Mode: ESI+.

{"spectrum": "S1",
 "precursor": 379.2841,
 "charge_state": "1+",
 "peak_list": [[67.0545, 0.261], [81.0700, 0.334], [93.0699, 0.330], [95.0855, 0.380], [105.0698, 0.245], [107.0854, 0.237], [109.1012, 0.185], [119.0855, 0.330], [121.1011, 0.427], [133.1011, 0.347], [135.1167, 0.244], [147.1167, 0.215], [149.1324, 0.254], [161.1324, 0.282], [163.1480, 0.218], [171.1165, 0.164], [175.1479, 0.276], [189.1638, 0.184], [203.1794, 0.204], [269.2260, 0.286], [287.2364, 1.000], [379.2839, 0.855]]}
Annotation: Likely formula C23H38O4 ([M+H]+, ion C23H39O4+). (p = 0.99). Retention time: 479 s.
Peak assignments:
- 67.0545: C5H7+
- 81.0700: C6H9+
- 93.0699: C7H9+
- 95.0855: C7H11+
- 105.0698: C8H9+
- 107.0854: C8H11+
- 109.1012: C8H13+
- 119.0855: C9H11+
- 121.1011: C9H13+
- 133.1011: C10H13+
- 135.1167: C10H15+
- 147.1167: C11H15+
- 149.1324: C11H17+
- 161.1324: C12H17+
- 163.1480: C12H19+
- 171.1165: C13H15+
- 175.1479: C13H19+
- 189.1638: C14H21+ (C9H18O4 lost)
- 203.1794: C15H23+ (C8H16O4 lost)
- 269.2260: C20H29+ (C3H10O4 lost)
- 287.2364: C20H31O+ (C3H8O3 lost)
- 379.2839: C23H39O4+ (precursor)

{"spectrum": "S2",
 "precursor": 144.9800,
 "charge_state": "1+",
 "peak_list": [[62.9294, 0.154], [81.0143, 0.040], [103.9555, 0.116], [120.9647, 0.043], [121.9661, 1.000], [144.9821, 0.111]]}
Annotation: Reads as inorganic or metal-containing ion. This scan alone may not settle the call. (p = 0.78). Retention time: 482 s.

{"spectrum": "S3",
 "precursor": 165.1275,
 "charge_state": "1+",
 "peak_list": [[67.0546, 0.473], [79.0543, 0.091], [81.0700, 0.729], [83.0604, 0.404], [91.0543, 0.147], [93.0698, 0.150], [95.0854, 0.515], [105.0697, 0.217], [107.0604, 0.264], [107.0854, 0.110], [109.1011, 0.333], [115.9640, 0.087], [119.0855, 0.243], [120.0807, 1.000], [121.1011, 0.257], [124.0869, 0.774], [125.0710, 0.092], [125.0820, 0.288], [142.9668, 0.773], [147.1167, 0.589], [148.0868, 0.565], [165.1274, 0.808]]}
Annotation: Losses from the precursor: H2O to 147.1167, C2H6O to 119.0855. Low-mass fragments fit 147.1167 C11H15+, 124.0869 C6H10N3+, 121.1011 C9H13+, 120.0807 C8H10N+, 119.0855 C9H11+, 109.1011 C8H13+, 107.0854 C8H11+, 107.0604 C6H7N2+, 105.0697 C8H9+, 95.0854 C7H11+, 93.0698 C7H9+, 91.0543 C7H7+, 81.0700 C6H9+, 79.0543 C6H7+, 67.0546 C5H7+. Possible markers: 120.0807 (phenylalanine immonium). Retention time: 473 s.

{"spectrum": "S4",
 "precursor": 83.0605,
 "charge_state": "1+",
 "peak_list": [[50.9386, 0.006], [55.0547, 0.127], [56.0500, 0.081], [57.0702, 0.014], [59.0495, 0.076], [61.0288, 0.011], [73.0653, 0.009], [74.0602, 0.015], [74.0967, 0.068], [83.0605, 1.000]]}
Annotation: Likely formula C4H6N2 ([M+H]+, ion C4H7N2+). Retention time: 480 s.

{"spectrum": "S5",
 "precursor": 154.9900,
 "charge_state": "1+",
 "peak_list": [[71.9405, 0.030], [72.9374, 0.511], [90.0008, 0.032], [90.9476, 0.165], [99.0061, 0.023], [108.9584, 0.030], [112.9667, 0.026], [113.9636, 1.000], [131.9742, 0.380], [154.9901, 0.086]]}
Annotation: Reads as inorganic or metal-containing ion. (p = 0.80). Retention time: 481 s.

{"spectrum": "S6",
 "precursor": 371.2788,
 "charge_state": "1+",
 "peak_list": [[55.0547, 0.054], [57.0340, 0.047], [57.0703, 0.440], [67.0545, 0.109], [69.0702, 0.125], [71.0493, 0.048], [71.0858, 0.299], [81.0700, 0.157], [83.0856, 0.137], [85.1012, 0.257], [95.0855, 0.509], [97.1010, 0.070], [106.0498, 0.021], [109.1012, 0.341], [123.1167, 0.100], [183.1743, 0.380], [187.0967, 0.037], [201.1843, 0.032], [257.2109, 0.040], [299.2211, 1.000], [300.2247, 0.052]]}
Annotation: Best ion formula, uncertain: C21H39O5+. Retention time: 473 s.
Peak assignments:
- 55.0547: C4H7+
- 57.0340: C3H5O+
- 57.0703: C4H9+
- 67.0545: C5H7+
- 69.0702: C5H9+
- 71.0493: C4H7O+
- 71.0858: C5H11+
- 81.0700: C6H9+
- 83.0856: C6H11+
- 85.1012: C6H13+
- 95.0855: C7H11+
- 97.1010: C7H13+
- 109.1012: C8H13+
- 123.1167: C9H15+
- 183.1743: C12H23O+ (C9H16O4 lost)
- 299.2211: C17H31O4+ (C4H8O lost)

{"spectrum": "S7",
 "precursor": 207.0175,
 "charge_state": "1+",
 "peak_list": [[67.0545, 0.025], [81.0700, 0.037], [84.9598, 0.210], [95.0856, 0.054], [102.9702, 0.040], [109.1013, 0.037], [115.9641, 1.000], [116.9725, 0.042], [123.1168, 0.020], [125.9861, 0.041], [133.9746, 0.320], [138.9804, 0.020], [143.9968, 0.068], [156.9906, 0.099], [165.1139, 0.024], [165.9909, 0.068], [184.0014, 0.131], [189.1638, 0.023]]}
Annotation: Reads as inorganic or metal-containing ion. (p = 0.80). Retention time: 479 s.

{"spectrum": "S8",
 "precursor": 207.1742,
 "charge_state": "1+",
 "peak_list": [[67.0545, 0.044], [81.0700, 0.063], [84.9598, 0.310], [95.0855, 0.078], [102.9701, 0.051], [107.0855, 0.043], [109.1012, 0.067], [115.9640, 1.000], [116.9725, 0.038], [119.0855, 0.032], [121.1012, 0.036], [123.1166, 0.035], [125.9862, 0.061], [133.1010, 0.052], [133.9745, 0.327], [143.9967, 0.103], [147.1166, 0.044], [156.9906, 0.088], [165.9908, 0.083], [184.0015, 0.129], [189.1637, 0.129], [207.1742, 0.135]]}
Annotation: The ion is C14H23O+. This scan alone may not settle the call. Much of the strong signal is not assigned to this ion. Retention time: 474 s.

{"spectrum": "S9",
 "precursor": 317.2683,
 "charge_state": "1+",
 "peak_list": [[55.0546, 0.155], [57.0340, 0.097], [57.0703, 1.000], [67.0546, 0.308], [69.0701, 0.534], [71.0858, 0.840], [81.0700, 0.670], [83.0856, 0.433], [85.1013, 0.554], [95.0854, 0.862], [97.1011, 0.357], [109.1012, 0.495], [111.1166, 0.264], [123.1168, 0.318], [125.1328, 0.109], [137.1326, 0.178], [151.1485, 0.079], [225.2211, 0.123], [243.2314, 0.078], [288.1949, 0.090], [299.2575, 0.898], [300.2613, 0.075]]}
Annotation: A weak lead: MG 15:0, C18H36O4, [M+H]+. (p = 0.68). Retention time: 476 s.
Peak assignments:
- 55.0546: C4H7+
- 57.0340: C3H5O+
- 57.0703: C4H9+
- 67.0546: C5H7+
- 69.0701: C5H9+
- 71.0858: C5H11+
- 81.0700: C6H9+
- 83.0856: C6H11+
- 85.1013: C6H13+
- 95.0854: C7H11+
- 97.1011: C7H13+
- 109.1012: C8H13+
- 111.1166: C8H15+
- 123.1168: C9H15+ (C9H22O4 lost)
- 125.1328: C9H17+ (C9H20O4 lost)
- 137.1326: C10H17+ (C8H20O4 lost)
- 151.1485: C11H19+ (C7H18O4 lost)
- 225.2211: C15H29O+ (C3H8O3 lost)
- 243.2314: C15H31O2+ (C3H6O2 lost)
- 299.2575: C18H35O3+ (H2O lost)

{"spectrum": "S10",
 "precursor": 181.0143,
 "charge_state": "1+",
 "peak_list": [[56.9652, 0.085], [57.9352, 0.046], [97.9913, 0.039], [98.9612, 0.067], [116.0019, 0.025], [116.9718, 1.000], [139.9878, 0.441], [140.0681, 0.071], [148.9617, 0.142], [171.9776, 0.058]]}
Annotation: Reads as inorganic or metal-containing ion. (p = 0.80). Retention time: 479 s.

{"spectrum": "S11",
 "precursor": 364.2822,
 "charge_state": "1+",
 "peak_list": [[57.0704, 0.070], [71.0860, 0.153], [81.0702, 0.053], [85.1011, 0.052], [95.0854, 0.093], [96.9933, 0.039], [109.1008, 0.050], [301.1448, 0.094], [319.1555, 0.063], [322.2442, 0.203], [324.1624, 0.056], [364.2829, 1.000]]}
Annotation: The ion is C20H39NNaO3+. This ion alone may not settle the call. (p = 0.94). Retention time: 483 s.
Peak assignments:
- 57.0704: C4H9+
- 71.0860: C5H11+
- 81.0702: C6H9+
- 85.1011: C6H13+
- 95.0854: C7H11+
- 109.1008: C8H13+
- 364.2829: C20H39NNaO3+ (precursor)

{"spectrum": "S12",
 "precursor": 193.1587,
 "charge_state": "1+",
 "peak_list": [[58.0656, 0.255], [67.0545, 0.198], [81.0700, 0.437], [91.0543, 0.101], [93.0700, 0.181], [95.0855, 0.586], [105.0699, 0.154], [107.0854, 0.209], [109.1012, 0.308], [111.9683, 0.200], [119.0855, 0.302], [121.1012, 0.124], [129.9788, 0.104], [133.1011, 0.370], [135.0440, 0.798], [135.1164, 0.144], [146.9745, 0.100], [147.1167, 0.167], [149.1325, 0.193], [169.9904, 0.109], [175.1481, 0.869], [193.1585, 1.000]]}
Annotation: Likely formula C13H20O ([M+H]+, ion C13H21O+). (p = 0.80). Retention time: 473 s.
Peak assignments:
- 67.0545: C5H7+ (C8H14O lost)
- 81.0700: C6H9+ (C7H12O lost)
- 91.0543: C7H7+ (C6H14O lost)
- 93.0700: C7H9+ (C6H12O lost)
- 95.0855: C7H11+ (C6H10O lost)
- 105.0699: C8H9+ (C5H12O lost)
- 107.0854: C8H11+ (C5H10O lost)
- 109.1012: C8H13+ (C5H8O lost)
- 119.0855: C9H11+ (C4H10O lost)
- 121.1012: C9H13+ (C4H8O lost)
- 133.1011: C10H13+ (C3H8O lost)
- 135.1164: C10H15+ (C3H6O lost)
- 147.1167: C11H15+ (C2H6O lost)
- 149.1325: C11H17+ (C2H4O lost)
- 175.1481: C13H19+ (H2O lost)
- 193.1585: C13H21O+ (precursor)

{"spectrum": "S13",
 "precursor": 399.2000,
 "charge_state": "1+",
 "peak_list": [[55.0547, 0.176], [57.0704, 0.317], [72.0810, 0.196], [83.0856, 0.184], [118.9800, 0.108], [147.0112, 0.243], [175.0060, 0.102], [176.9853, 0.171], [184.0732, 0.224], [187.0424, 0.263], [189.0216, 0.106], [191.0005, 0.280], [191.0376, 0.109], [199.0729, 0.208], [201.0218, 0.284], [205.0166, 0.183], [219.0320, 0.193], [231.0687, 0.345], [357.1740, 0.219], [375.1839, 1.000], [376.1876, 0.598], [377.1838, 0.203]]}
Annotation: Low-mass fragments fit 83.0856 C6H11+, 72.0810 C4H10N+, 57.0704 C4H9+, 55.0547 C4H7+. Retention time: 470 s.

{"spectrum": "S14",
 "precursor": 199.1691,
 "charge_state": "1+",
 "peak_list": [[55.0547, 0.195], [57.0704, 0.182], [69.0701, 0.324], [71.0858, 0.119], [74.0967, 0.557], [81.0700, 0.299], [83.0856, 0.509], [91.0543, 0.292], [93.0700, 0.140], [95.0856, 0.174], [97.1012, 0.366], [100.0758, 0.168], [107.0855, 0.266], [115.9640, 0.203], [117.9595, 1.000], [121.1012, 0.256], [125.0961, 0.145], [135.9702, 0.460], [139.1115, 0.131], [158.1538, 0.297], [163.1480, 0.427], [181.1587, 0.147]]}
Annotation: Likely formula C12H22O2 ([M+H]+, ion C12H23O2+). (p = 0.71). Retention time: 470 s.
Peak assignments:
- 55.0547: C4H7+ (C8H16O2 lost)
- 57.0704: C4H9+ (C8H14O2 lost)
- 69.0701: C5H9+ (C7H14O2 lost)
- 71.0858: C5H11+ (C7H12O2 lost)
- 81.0700: C6H9+ (C6H14O2 lost)
- 83.0856: C6H11+ (C6H12O2 lost)
- 91.0543: C7H7+ (C5H16O2 lost)
- 93.0700: C7H9+ (C5H14O2 lost)
- 95.0856: C7H11+ (C5H12O2 lost)
- 97.1012: C7H13+ (C5H10O2 lost)
- 107.0855: C8H11+ (C4H12O2 lost)
- 121.1012: C9H13+ (C3H10O2 lost)
- 125.0961: C8H13O+ (C4H10O lost)
- 139.1115: C9H15O+ (C3H8O lost)
- 163.1480: C12H19+ (2 H2O lost)
- 181.1587: C12H21O+ (H2O lost)

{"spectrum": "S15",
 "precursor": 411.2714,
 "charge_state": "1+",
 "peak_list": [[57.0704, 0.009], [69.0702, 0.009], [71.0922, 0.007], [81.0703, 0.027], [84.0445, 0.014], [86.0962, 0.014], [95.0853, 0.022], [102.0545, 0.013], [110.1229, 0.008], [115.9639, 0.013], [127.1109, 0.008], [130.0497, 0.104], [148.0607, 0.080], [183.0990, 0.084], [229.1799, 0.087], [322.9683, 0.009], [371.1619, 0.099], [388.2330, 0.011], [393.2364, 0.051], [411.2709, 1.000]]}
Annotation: Low-mass fragments fit 148.0607 C5H10NO4+, 130.0497 C5H8NO3+, 102.0545 C4H8NO2+, 95.0853 C7H11+, 86.0962 C5H12N+, 84.0445 C4H6NO+, 81.0703 C6H9+, 69.0702 C5H9+, 57.0704 C4H9+. Retention time: 467 s.

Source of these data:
Source: Escherichia coli
Instrument: Q Exactive
Preparation in this study: Cultures extracted with solvent; analysed by C18 reversed-phase UHPLC on a Thermo Q Exactive in positive mode.
This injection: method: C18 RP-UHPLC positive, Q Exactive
Data set: cheese cultures - Jan 2018
Keywords: cheese, bacteria, fungi, untargeted
MassIVE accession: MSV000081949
